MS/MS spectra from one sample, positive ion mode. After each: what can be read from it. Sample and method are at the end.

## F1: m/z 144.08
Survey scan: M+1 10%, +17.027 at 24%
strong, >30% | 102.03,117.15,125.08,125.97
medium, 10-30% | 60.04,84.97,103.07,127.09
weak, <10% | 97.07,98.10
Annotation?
Best ion formula, uncertain: C10H10N+. This spectrum alone may not be enough to confirm it. It comes off at 3.8 min. CE 35.

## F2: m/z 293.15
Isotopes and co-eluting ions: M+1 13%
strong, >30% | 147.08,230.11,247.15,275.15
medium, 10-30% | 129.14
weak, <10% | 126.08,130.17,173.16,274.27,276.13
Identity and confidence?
Best ion formula, uncertain: C15H21N2O4+. This spectrum alone may not be enough to confirm it. It comes off at 3.8 min. CE 35.

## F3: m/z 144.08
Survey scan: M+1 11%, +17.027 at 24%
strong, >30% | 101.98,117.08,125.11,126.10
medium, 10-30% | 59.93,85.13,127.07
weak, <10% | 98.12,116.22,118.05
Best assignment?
Best ion formula, uncertain: C10H10N+. This spectrum alone may not be enough to confirm it. It comes off at 3.8 min. CE 35.

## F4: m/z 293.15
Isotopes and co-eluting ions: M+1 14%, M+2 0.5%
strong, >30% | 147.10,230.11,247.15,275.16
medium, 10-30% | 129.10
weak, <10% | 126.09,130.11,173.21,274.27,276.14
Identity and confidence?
Best ion formula, uncertain: C15H21N2O4+. This spectrum alone may not be enough to confirm it. It comes off at 3.9 min. CE 35.

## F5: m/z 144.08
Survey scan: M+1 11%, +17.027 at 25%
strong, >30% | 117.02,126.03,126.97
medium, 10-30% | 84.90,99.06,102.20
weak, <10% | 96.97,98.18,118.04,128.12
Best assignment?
Best ion formula, uncertain: C10H10N+. This spectrum alone may not be enough to confirm it. It comes off at 3.9 min. CE 35.

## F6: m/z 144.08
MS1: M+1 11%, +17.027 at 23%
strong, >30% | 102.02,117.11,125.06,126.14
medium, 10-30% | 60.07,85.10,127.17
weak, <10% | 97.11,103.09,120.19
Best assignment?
Best ion formula, uncertain: C10H10N+. This spectrum alone may not be enough to confirm it. It comes off at 3.9 min. CE 35.

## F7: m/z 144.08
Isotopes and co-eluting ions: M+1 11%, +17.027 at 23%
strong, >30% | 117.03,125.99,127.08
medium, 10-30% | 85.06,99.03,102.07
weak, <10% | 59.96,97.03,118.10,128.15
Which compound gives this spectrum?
Best ion formula, uncertain: C10H10N+. This spectrum alone may not be enough to confirm it. It comes off at 3.9 min. CE 35.

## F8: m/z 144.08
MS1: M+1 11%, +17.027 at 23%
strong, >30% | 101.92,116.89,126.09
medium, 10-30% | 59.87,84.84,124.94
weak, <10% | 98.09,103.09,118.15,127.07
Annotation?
Best ion formula, uncertain: C10H10N+. This spectrum alone may not be enough to confirm it. It comes off at 3.9 min. CE 35.

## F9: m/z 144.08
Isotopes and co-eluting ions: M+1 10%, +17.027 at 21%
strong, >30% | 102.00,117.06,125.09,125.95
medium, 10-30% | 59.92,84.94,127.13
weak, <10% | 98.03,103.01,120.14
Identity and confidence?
Best ion formula, uncertain: C10H10N+. This spectrum alone may not be enough to confirm it. It comes off at 3.9 min. CE 35.

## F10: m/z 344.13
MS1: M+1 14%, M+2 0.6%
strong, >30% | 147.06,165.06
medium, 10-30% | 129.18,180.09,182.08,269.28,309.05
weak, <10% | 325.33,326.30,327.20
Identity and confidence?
Best ion formula, uncertain: C15H22NO8+. This spectrum alone may not be enough to confirm it. It comes off at 3.9 min. CE 35.

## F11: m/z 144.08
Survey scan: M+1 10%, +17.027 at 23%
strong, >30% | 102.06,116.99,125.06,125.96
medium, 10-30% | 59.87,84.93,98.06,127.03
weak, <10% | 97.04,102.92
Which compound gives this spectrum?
Best ion formula, uncertain: C10H10N+. This spectrum alone may not be enough to confirm it. It comes off at 3.9 min. CE 35.

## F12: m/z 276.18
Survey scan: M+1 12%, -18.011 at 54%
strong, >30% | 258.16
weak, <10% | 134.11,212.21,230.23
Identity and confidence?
Best ion formula, uncertain: C13H26NO5+. This spectrum alone may not be enough to confirm it. It comes off at 3.9 min. CE 35.

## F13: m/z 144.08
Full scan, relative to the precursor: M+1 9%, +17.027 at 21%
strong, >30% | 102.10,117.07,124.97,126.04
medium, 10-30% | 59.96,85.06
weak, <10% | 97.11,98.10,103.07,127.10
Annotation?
Best ion formula, uncertain: C10H10N+. This spectrum alone may not be enough to confirm it. It comes off at 4.0 min. CE 35.

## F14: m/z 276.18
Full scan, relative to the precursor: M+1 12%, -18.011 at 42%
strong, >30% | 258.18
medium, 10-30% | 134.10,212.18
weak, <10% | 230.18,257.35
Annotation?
Best ion formula, uncertain: C13H26NO5+. This spectrum alone may not be enough to confirm it. It comes off at 4.0 min. CE 35.

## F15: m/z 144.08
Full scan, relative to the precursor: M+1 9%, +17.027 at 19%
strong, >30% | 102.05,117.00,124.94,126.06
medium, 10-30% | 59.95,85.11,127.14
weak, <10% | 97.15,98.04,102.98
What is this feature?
Best ion formula, uncertain: C10H10N+. This spectrum alone may not be enough to confirm it. It comes off at 4.0 min. CE 35.

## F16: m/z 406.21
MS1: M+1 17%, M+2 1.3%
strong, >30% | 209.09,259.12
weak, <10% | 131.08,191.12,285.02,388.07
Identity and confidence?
Best ion formula, uncertain: C18H32NO9+. This spectrum alone may not be enough to confirm it. It comes off at 4.1 min. CE 35.

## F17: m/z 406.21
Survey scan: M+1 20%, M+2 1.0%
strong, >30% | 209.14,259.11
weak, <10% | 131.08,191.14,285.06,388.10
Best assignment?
Best ion formula, uncertain: C18H32NO9+. This spectrum alone may not be enough to confirm it. It comes off at 4.1 min. CE 35.

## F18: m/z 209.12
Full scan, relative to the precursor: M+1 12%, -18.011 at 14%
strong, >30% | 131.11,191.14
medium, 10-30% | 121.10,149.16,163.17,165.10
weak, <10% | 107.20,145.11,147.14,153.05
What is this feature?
Best ion formula, uncertain: C12H17O3+. This spectrum alone may not be enough to confirm it. It comes off at 4.1 min. CE 35.

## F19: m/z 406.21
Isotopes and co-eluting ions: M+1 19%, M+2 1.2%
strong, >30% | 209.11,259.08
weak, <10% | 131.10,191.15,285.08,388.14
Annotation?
Best ion formula, uncertain: C18H32NO9+. This spectrum alone may not be enough to confirm it. It comes off at 4.1 min. CE 35.

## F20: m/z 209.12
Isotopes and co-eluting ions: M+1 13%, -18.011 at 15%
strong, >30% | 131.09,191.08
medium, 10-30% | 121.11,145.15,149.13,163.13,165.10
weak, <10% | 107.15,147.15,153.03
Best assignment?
Best ion formula, uncertain: C12H17O3+. This spectrum alone may not be enough to confirm it. It comes off at 4.1 min. CE 35.

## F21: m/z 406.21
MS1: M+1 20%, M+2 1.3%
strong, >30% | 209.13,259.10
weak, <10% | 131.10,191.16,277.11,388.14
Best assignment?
Best ion formula, uncertain: C18H32NO9+. This spectrum alone may not be enough to confirm it. Confidence 0.70. It comes off at 4.1 min. CE 35.

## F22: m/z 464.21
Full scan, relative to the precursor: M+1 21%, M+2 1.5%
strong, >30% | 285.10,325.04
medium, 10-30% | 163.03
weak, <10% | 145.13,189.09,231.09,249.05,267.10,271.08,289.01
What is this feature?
Best ion formula, uncertain: C20H34NO11+. This spectrum alone may not be enough to confirm it. It comes off at 4.3 min. CE 35.

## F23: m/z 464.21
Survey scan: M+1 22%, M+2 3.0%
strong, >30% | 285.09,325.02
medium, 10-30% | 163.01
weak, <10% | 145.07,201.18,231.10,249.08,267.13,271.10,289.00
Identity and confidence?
Best ion formula, uncertain: C20H34NO11+. This spectrum alone may not be enough to confirm it. It comes off at 4.3 min. CE 35.

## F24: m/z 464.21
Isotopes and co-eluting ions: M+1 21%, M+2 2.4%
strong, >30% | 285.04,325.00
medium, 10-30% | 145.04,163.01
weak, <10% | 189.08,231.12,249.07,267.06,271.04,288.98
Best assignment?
Best ion formula, uncertain: C20H34NO11+. This spectrum alone may not be enough to confirm it. It comes off at 4.3 min. CE 35.

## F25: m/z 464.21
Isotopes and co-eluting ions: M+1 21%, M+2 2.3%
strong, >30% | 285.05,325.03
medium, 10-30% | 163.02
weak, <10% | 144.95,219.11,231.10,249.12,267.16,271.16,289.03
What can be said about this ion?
Best ion formula, uncertain: C20H34NO11+. This spectrum alone may not be enough to confirm it. It comes off at 4.3 min. CE 35.

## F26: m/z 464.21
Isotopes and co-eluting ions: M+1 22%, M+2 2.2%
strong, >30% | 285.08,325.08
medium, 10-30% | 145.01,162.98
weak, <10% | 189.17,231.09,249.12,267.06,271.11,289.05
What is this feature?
Best ion formula, uncertain: C20H34NO11+. This spectrum alone may not be enough to confirm it. Confidence 0.81. It comes off at 4.4 min. CE 35.

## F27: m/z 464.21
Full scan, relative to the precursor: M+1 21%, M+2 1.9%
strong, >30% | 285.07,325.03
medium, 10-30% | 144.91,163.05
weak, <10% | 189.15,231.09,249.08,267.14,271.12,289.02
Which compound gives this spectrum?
Best ion formula, uncertain: C20H34NO11+. This spectrum alone may not be enough to confirm it. Confidence 0.77. It comes off at 4.4 min. CE 35.

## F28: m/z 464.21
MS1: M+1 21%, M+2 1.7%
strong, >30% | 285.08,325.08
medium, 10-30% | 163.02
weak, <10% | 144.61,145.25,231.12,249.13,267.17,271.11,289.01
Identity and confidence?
Best ion formula, uncertain: C20H34NO11+. This spectrum alone may not be enough to confirm it. Confidence 0.79. It comes off at 4.4 min. CE 35.

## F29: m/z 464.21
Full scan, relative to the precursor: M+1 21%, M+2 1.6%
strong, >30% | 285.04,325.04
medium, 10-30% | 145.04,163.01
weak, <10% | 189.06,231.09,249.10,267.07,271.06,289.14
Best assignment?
Best ion formula, uncertain: C20H34NO11+. This spectrum alone may not be enough to confirm it. Confidence 0.79. It comes off at 4.4 min. CE 35.
Chance of each structure for C20H30O11 [M+NH4]+: 0.05 crosatoside B, CC1OC(OC2C(OCCc3ccc(O)cc3)OC(CO)C(O)C2O)C(O)C(O)C1O; 0.05 CC1OC(OCC2OC(Oc3ccc(CCO)cc3)C(O)C(O)C2O)C(O)C(O)C1O; 0.04 CC1OC(OCC2OC(OCCc3ccc(O)cc3)C(O)C(O)C2O)C(O)C(O)C1O; 0.86 not listed

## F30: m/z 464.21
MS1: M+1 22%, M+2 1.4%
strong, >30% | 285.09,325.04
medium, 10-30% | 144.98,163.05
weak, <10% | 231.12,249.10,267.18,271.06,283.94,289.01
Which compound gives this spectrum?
Best ion formula, uncertain: C20H34NO11+. This spectrum alone may not be enough to confirm it. It comes off at 4.4 min. CE 35.

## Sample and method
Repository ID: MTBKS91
